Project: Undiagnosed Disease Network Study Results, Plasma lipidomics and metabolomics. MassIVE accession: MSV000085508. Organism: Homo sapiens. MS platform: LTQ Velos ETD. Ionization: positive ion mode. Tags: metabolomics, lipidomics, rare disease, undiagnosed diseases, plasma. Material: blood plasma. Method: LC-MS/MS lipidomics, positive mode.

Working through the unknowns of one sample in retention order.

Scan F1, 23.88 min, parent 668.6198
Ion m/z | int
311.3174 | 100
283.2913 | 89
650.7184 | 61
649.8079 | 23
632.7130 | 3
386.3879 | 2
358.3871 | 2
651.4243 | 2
Best ion formula, uncertain: C41H82NO5+. This scan alone may not settle the call.

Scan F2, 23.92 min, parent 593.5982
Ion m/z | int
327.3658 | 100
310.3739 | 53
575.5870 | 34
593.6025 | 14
Best ion formula, uncertain: C38H77N2O2+. Some main peaks are unassigned, so the spectrum may be mixed.

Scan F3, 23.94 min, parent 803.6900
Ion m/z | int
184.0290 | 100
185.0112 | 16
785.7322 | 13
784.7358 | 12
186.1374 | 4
Tentatively the lipid SM 41:1;O2 (C46H93N2O6P, [M+H]+). What was isolated is the M+2 isotope of that ion.

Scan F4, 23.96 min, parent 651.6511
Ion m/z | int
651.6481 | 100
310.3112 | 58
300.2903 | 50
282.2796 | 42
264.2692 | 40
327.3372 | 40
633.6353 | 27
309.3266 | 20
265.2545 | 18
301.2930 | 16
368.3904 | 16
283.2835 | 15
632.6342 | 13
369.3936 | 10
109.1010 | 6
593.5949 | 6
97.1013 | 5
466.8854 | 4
Likely inorganic or metal-containing ion. This scan alone may not settle the call.

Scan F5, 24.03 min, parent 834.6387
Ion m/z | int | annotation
474.3718 | 100 | C26H53NO4P+
816.6991 | 15 | 
361.2725 | 13 | C23H37O3+
693.6647 | 3 | 
475.0436 | 3 | 
Ion formula C49H89NO7P+; adduct and structure open. Likely class: Glycerophospholipids. This scan alone may not settle the call.

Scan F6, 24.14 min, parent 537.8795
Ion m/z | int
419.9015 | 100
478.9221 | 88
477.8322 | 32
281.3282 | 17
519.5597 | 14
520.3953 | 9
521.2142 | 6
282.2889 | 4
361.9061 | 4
Likely inorganic or metal-containing ion.

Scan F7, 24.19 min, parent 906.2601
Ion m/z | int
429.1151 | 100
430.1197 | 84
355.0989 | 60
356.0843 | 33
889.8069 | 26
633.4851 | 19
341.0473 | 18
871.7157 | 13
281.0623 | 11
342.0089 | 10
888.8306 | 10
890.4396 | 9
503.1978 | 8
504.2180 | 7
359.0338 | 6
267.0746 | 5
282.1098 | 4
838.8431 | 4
Likely siloxane background ion. This scan alone may not settle the call.

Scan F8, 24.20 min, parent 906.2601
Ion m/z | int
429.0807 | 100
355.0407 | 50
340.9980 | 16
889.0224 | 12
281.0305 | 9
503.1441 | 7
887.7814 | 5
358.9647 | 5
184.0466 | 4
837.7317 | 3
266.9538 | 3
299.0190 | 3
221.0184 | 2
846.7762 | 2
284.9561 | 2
Likely siloxane background ion. This scan alone may not settle the call.

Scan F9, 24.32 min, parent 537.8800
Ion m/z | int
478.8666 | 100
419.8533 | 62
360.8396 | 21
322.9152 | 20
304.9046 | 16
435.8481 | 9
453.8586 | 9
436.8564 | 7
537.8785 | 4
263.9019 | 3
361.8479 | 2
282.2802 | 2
Likely inorganic or metal-containing ion.

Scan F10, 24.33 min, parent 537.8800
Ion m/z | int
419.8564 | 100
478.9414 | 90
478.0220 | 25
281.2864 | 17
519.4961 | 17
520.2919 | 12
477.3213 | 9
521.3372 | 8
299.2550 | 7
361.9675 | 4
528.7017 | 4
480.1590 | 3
Likely inorganic or metal-containing ion. This scan alone may not settle the call.

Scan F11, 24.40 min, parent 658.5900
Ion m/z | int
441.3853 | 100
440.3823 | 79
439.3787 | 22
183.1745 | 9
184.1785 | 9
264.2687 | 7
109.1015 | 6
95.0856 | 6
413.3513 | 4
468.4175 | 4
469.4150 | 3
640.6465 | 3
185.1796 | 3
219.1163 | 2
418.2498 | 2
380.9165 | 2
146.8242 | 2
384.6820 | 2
Best ion formula, uncertain: C39H78NO6+. What was isolated is the M+2 isotope of that ion.

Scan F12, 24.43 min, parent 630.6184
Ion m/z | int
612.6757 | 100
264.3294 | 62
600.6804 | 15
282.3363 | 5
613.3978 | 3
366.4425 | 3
Best ion formula, uncertain: C42H80NO2+. This scan alone may not settle the call. Some main peaks are unassigned, so the spectrum may be mixed.

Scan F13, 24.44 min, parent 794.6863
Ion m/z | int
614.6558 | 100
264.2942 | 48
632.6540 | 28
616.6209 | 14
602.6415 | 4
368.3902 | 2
Best ion formula, uncertain: C48H92NO7+. This scan alone may not settle the call.

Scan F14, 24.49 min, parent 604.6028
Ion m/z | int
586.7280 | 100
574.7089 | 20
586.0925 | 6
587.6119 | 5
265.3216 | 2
Likely inorganic or metal-containing ion. This scan alone may not settle the call.

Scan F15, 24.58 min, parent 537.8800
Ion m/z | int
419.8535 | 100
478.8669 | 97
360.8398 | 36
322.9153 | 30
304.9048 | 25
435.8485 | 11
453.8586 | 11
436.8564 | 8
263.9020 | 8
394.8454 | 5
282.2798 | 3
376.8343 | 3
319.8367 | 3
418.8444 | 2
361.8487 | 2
Likely inorganic or metal-containing ion.
